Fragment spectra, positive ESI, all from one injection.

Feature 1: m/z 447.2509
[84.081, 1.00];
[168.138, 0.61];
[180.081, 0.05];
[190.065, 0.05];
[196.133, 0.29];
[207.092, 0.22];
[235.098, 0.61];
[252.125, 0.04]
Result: [M+H]+ of C25H30N6O2, probably CCCCC(=O)NC1(C(=O)NCc2ccc(-c3ccccc3-c3nn[nH]n3)cc2)CCCC1. Retention time: 493 s.
Ranked candidates for C25H30N6O2 [M+H]+: CCCCC(=O)NC1(C(=O)NCc2ccc(-c3ccccc3-c3nn[nH]n3)cc2)CCCC1: 0.76; something else: 0.24
Fragment ions: 84.081 C5H10N+; 168.138 C10H18NO+ (piece *C1(NC(=O)CCCC)CCCC1); 180.081 C13H10N+; 190.065 C14H8N+; 196.133 C11H18NO2+ (piece *C(=O)C1(NC(=O)CCCC)CCCC1); 207.092 C14H11N2+; 235.098 C14H11N4+ (piece *Cc1ccc(-c2ccccc2-c2nn[nH]n2)cc1)

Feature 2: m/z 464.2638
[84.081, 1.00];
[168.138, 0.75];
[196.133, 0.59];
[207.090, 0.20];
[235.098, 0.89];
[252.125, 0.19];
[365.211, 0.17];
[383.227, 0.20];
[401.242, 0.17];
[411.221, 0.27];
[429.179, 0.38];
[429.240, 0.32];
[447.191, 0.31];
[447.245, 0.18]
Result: Ion formula C25H38NO7+; adduct and structure open. This scan alone may not settle the call. Retention time: 494 s.
Fragment ions: 168.138 C10H18NO+; 196.133 C11H18NO2+; 365.211 C24H29O3+ (loss of CH9NO4); 401.242 C20H35NO7+•

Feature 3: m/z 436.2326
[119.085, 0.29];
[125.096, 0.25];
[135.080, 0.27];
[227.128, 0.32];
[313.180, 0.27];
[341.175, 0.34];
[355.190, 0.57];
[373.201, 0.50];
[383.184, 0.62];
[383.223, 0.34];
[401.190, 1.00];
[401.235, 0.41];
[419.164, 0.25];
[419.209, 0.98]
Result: Likely formula C23H30O7 ([M+NH4]+, ion C23H34NO7+). Retention time: 495 s.
Fragment ions: 119.085 C9H11+; 125.096 C8H13O+; 135.080 C9H11O+; 227.128 C12H19O4+; 313.180 C20H25O3+; 341.175 C21H25O4+ (loss of C2H9NO3); 355.190 C22H27O4+ (loss of CH7NO3); 373.201 C22H29O5+ (loss of CH5NO2); 383.184 C23H27O5+ (loss of 2 H2O + NH3)

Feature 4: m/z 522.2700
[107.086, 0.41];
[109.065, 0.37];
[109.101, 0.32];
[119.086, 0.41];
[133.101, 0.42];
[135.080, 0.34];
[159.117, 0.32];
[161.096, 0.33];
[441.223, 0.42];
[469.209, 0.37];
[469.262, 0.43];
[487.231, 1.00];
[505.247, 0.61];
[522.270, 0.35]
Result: Likely formula C27H36O9 ([M+NH4]+, ion C27H40NO9+). Retention time: 497 s.
Fragment ions: 107.086 C8H11+; 109.065 C7H9O+; 109.101 C8H13+; 119.086 C9H11+; 133.101 C10H13+; 135.080 C9H11O+; 159.117 C12H15+; 161.096 C11H13O+; 522.270 precursor

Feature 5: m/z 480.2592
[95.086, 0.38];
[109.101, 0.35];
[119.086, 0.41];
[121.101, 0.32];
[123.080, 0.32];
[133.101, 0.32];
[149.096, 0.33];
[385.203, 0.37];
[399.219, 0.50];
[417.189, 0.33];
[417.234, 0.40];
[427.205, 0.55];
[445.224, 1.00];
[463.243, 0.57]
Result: Ion formula C25H38NO8+; adduct and structure open. Retention time: 498 s.
Fragment ions: 95.086 C7H11+; 109.101 C8H13+; 119.086 C9H11+; 121.101 C9H13+; 123.080 C8H11O+; 133.101 C10H13+; 149.096 C10H13O+; 417.234 C20H35NO8+•

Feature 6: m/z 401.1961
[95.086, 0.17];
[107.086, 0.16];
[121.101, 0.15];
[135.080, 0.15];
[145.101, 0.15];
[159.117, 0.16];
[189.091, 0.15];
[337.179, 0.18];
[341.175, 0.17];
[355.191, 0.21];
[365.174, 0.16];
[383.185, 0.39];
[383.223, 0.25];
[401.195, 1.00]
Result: [M+H]+ of C23H28O6; a weak lead is CC12CCC(=O)C=C1CC(C(=O)O)C1C3CCC4(CCC(=O)O4)C3(C)CC3OC312 or something close to it. Retention time: 500 s.
Ranked candidates for C23H28O6 [M+H]+: CC12CCC(=O)C=C1CC(C(=O)O)C1C3CCC4(CCC(=O)O4)C3(C)CC3OC312: 0.17; CC12CC3OC34C(C3CC5(CC(=O)CCC54C)OC3=O)C1CCC21CCC(=O)O1: 0.06; CC12CCC(=O)C=C1CC(C(=O)O)C1C2C(=O)CC2(C)C1CCC21CCC(=O)O1: 0.05; CC12CCC(=O)C=C1C(O)C1C(=O)OC23CCC2(C)C(CCC24CCC(=O)O4)C13: 0.04; something else: 0.68
Fragment ions: 95.086 C7H11+; 107.086 C8H11+; 121.101 C9H13+; 135.080 C9H11O+; 145.101 C11H13+; 159.117 C12H15+; 189.091 C12H13O2+; 337.179 C22H25O3+ (loss of CH2O2 + H2O); 341.175 C21H25O4+ (loss of C2H4O2); 355.191 C22H27O4+ (loss of CH2O2); 365.174 C23H25O4+ (loss of 2 H2O); 383.185 C23H27O5+ (loss of H2O); 401.195 precursor

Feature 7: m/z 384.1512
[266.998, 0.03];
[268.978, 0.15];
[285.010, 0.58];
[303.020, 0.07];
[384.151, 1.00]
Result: Reads as siloxane background ion. Retention time: 500 s.

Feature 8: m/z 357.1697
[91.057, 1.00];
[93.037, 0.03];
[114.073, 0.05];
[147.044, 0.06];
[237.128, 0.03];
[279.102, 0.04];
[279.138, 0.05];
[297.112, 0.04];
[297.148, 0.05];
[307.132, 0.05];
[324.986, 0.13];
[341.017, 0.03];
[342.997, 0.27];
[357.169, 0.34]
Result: Tentative composition C21H25O5+. Much of the strong signal is not assigned to this ion. Retention time: 501 s.

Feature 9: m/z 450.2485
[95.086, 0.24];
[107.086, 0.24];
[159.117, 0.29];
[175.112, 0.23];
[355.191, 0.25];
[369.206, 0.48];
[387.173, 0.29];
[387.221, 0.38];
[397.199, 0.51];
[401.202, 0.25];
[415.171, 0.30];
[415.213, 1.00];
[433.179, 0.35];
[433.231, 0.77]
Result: Likely formula C24H32O7 ([M+NH4]+, ion C24H36NO7+). Retention time: 504 s.
Fragment ions: 95.086 C7H11+; 107.086 C8H11+; 159.117 C12H15+; 175.112 C12H15O+; 355.191 C22H27O4+ (loss of C2H9NO3); 369.206 C23H29O4+ (loss of CH7NO3)

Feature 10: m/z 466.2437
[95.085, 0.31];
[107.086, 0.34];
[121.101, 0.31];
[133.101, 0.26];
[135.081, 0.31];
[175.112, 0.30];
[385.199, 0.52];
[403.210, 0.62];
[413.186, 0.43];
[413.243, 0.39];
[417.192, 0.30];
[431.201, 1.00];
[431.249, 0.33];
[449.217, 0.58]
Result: Likely formula C24H32O8 ([M+NH4]+, ion C24H36NO8+). Retention time: 504 s.
Fragment ions: 95.085 C7H11+; 107.086 C8H11+; 121.101 C9H13+; 133.101 C10H13+; 135.081 C9H11O+; 175.112 C12H15O+; 403.210 C23H31O6+ (loss of CH5NO2); 449.217 C24H33O8+ (loss of NH3)

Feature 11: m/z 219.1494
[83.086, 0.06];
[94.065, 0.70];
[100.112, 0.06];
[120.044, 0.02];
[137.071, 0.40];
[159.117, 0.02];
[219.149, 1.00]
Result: [M+H]+ of C13H18N2O, probably 1-cyclohexyl-3-phenylurea, O=C(Nc1ccccc1)NC1CCCCC1. Likely class: Benzene and substituted derivatives. Retention time: 505 s.
Ranked candidates for C13H18N2O [M+H]+: 1-cyclohexyl-3-phenylurea, O=C(Nc1ccccc1)NC1CCCCC1: 0.76; something else: 0.24
Fragment ions: 83.086 C6H11+; 94.065 C6H8N+; 100.112 C6H14N+; 137.071 C7H9N2O+ (loss of C6H10); 219.149 precursor

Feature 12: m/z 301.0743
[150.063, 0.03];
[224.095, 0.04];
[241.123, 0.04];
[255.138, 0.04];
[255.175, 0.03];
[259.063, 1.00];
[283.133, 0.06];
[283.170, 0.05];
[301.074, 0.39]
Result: Likely Clobazam, CN1C(=O)CC(=O)N(c2ccccc2)c2cc(Cl)ccc21 or a close isomer (C16H13ClN2O2, [M+H]+). Retention time: 506 s.
Fragment ions: 259.063 C14H12ClN2O+ (loss of C2H2O); 301.074 precursor

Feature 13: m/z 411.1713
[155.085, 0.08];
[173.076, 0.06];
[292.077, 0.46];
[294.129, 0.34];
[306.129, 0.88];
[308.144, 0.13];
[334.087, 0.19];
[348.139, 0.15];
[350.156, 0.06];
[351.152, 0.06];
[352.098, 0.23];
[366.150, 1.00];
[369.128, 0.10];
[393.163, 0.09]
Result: Mass differences fit CH3NO to 366.150, C3H9N to 352.098. By mass alone: 155.085 C12H11+. Ranked ion formulas (unconfirmed): C23H24FN2O4+ (87% of fragment height). Retention time: 507 s.

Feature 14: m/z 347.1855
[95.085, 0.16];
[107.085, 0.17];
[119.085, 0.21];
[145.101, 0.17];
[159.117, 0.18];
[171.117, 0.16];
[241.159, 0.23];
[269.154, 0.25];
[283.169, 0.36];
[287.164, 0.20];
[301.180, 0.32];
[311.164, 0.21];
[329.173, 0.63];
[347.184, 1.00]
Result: Ion formula C20H27O5+; adduct and structure open. Retention time: 511 s.
Fragment ions: 95.085 C7H11+; 107.085 C8H11+; 119.085 C9H11+; 145.101 C11H13+; 159.117 C12H15+; 171.117 C13H15+; 241.159 C17H21O+; 269.154 C18H21O2+ (loss of C2H6O3); 283.169 C19H23O2+ (loss of CH2O2 + H2O); 287.164 C18H23O3+ (loss of C2H4O2); 301.180 C19H25O3+ (loss of CH2O2); 311.164 C20H23O3+ (loss of 2 H2O); 347.184 precursor

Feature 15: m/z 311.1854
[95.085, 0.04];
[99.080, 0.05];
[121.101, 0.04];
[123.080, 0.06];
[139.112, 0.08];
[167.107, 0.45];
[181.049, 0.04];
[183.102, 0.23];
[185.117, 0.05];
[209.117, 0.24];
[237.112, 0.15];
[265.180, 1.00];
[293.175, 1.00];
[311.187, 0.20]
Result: Ion formula C17H27O5+; adduct and structure open. This scan alone may not settle the call. Retention time: 511 s.
Fragment ions: 99.080 C6H11O+; 123.080 C8H11O+; 139.112 C9H15O+; 167.107 C10H15O2+; 183.102 C10H15O3+; 185.117 C10H17O3+; 209.117 C12H17O3+; 237.112 C13H17O4+ (loss of C4H10O); 265.180 C16H25O3+ (loss of CH2O2); 293.175 C17H25O4+ (loss of H2O); 311.187 precursor

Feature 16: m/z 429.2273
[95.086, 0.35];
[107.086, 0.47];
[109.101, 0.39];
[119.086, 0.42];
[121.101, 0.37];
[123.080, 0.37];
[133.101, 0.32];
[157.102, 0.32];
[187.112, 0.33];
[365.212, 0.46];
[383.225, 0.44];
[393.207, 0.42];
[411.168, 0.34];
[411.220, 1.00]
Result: Mass differences fit CH2O2 + H2O to 365.212. By mass alone: 157.102 C12H13+, 133.101 C10H13+, 123.080 C8H11O+, 121.101 C9H13+, 119.086 C9H11+, 109.101 C8H13+, 107.086 C8H11+, 95.086 C7H11+. Retention time: 511 s.

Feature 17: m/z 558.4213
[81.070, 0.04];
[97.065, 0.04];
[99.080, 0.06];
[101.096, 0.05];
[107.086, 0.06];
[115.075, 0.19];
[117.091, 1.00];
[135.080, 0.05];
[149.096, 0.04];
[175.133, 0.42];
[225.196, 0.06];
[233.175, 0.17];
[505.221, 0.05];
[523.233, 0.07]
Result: [M+NH4]+ of C27H56O10; best candidate, uncertain: PPG (9), CC(O)COC(C)COC(C)COC(C)COC(C)COC(C)COC(C)COC(C)COC(C)CO. Likely class: Organooxygen compounds. Retention time: 512 s.
Ranked candidates for C27H56O10 [M+NH4]+: PPG (9), CC(O)COC(C)COC(C)COC(C)COC(C)COC(C)COC(C)COC(C)COC(C)CO: 0.64; something else: 0.36
Fragment ions: 81.070 C6H9+; 97.065 C6H9O+; 99.080 C6H11O+; 101.096 C6H13O+; 107.086 C8H11+; 115.075 C6H11O2+; 117.091 C6H13O2+; 135.080 C9H11O+; 149.096 C10H13O+; 175.133 C9H19O3+; 233.175 C12H25O4+

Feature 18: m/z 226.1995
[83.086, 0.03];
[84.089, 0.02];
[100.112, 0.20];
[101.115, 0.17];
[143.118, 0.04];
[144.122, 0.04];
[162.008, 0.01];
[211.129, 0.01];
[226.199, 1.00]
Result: Dicyclohexylurea, O=C(NC1CCCCC1)NC1CCCCC1; C13H24N2O, [M+H]+. No standard was run. The selected precursor is its M+1 isotope peak. Retention time: 512 s.

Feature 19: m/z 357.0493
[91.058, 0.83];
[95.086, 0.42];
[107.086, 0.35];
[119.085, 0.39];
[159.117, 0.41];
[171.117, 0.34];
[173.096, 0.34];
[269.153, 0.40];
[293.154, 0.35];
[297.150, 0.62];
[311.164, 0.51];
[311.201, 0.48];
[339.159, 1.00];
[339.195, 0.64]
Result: By mass alone: 119.085 C9H11+, 107.086 C8H11+, 95.086 C7H11+. Retention time: 513 s.

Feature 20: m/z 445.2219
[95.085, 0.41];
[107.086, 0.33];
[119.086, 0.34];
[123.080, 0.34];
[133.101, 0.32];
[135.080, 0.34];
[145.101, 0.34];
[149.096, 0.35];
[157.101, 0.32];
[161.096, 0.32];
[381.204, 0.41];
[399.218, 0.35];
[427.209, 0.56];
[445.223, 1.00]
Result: Ion formula C25H33O7+; adduct and structure open. Retention time: 514 s.
Fragment ions: 95.085 C7H11+; 107.086 C8H11+; 119.086 C9H11+; 123.080 C8H11O+; 133.101 C10H13+; 135.080 C9H11O+; 145.101 C11H13+; 149.096 C10H13O+; 157.101 C12H13+; 161.096 C11H13O+; 445.223 precursor

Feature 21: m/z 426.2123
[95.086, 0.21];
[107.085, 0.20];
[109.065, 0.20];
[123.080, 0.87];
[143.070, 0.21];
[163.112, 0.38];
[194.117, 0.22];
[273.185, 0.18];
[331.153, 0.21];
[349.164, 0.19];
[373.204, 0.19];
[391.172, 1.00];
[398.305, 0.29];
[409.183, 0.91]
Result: Tentative composition C21H32NO8+. Retention time: 516 s.
Fragment ions: 95.086 C7H11+; 107.085 C8H11+; 109.065 C7H9O+; 123.080 C8H11O+; 143.070 C7H11O3+; 163.112 C11H15O+; 194.117 C11H16NO2+; 273.185 C18H25O2+; 331.153 C19H23O5+ (loss of C2H9NO3); 349.164 C19H25O6+ (loss of C2H7NO2)

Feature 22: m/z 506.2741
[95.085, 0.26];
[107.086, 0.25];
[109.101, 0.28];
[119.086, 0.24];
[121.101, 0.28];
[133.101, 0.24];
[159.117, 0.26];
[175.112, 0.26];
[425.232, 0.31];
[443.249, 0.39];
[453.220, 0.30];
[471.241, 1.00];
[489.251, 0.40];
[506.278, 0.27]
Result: By mass alone: 159.117 C12H15+, 133.101 C10H13+, 121.101 C9H13+, 119.086 C9H11+, 109.101 C8H13+, 107.086 C8H11+, 95.085 C7H11+. Retention time: 518 s.

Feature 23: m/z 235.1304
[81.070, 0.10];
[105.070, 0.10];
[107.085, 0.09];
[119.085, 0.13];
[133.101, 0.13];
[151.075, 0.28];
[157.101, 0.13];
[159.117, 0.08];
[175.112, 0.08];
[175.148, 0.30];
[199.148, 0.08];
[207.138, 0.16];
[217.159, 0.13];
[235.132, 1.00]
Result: Tentative composition C12H20NaO3+. Retention time: 519 s.
Fragment ions: 81.070 C6H9+; 105.070 C8H9+; 107.085 C8H11+; 119.085 C9H11+; 133.101 C10H13+; 151.075 C9H11O2+ (loss of C3H9NaO); 157.101 C12H13+ (loss of H7NaO3); 159.117 C12H15+ (loss of H5NaO3); 175.112 C12H15O+ (loss of H5NaO2); 235.132 precursor

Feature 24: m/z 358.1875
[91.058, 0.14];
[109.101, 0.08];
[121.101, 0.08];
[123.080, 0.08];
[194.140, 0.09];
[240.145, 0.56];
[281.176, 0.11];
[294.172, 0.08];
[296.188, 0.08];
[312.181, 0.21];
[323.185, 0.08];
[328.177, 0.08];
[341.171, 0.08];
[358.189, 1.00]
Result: Likely formula C18H23N5O3 ([M+H]+, ion C18H24N5O3+). Retention time: 519 s.
Fragment ions: 109.101 C8H13+; 121.101 C9H13+; 123.080 C8H11O+; 194.140 C9H16N5+; 240.145 C10H18N5O2+; 281.176 C17H21N4+ (loss of CH3NO3); 294.172 C17H20N5+ (loss of CH2O2 + H2O); 312.181 C17H22N5O+ (loss of CH2O2); 328.177 C17H22N5O2+ (loss of CH2O); 358.189 precursor

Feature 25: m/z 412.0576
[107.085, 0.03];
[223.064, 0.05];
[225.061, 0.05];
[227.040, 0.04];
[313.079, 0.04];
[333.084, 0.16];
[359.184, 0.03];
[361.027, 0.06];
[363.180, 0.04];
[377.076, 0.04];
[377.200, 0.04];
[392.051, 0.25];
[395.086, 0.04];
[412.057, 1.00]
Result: [M+H]+ of C17H12F3N3O4S; a weak lead is Carboxylic acid celecoxib, NS(=O)(=O)c1ccc(-n2nc(C(F)(F)F)cc2-c2ccc(C(=O)O)cc2)cc1 or something close to it. Retention time: 519 s.
Ranked candidates for C17H12F3N3O4S [M+H]+: Carboxylic acid celecoxib, NS(=O)(=O)c1ccc(-n2nc(C(F)(F)F)cc2-c2ccc(C(=O)O)cc2)cc1: 0.23; NS(=O)(=O)c1ccc(-n2nc(C(F)(F)F)cc2-c2ccc3c(c2)OCO3)cc1: 0.08; something else: 0.69
Fragment ions: 107.085 C8H11+; 333.084 C17H12F3N2O2+ (loss of HNO2S); 392.051 C17H12F2N3O4S+ (loss of HF); 412.057 precursor

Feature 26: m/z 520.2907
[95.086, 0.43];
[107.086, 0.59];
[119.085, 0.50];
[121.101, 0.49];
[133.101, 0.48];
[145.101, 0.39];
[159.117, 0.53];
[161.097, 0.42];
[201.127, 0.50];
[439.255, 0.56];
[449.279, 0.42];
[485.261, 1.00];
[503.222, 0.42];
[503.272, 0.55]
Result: Likely formula C28H38O8 ([M+NH4]+, ion C28H42NO8+). Retention time: 521 s.
Fragment ions: 95.086 C7H11+; 107.086 C8H11+; 119.085 C9H11+; 121.101 C9H13+; 133.101 C10H13+; 145.101 C11H13+; 159.117 C12H15+; 161.097 C11H13O+; 201.127 C14H17O+

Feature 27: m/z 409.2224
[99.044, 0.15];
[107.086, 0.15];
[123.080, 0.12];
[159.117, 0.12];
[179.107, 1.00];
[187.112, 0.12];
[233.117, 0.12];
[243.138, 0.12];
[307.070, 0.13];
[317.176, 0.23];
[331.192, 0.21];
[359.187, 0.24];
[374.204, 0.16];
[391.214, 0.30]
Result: Likely formula C22H32O7 ([M+H]+, ion C22H33O7+). Retention time: 522 s.
Fragment ions: 99.044 C5H7O2+; 107.086 C8H11+; 123.080 C8H11O+; 159.117 C12H15+; 179.107 C11H15O2+; 187.112 C13H15O+; 233.117 C14H17O3+; 243.138 C16H19O2+

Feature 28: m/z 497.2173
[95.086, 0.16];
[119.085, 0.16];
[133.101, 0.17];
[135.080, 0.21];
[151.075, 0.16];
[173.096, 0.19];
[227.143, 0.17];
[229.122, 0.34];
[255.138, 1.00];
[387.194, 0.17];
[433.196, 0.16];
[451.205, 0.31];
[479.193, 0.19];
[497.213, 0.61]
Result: By mass alone: 151.075 C9H11O2+, 135.080 C9H11O+, 133.101 C10H13+, 119.085 C9H11+, 95.086 C7H11+. Retention time: 522 s.

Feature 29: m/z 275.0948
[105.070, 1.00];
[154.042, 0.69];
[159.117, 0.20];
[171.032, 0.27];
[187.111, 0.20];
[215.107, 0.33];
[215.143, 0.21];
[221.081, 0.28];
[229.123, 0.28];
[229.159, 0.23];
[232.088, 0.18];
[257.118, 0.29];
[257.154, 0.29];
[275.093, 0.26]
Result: Likely calcium adduct ion: CaC12H17N3O2+. Retention time: 523 s.

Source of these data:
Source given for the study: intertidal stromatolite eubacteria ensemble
MS platform: Q Exactive
Preparation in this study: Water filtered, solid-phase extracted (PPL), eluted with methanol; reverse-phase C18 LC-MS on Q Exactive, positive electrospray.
Setting: stromatolite barrage pool
Site: S1
Method: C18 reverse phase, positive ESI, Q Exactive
Material: pool water (dissolved organic matter)
Dataset: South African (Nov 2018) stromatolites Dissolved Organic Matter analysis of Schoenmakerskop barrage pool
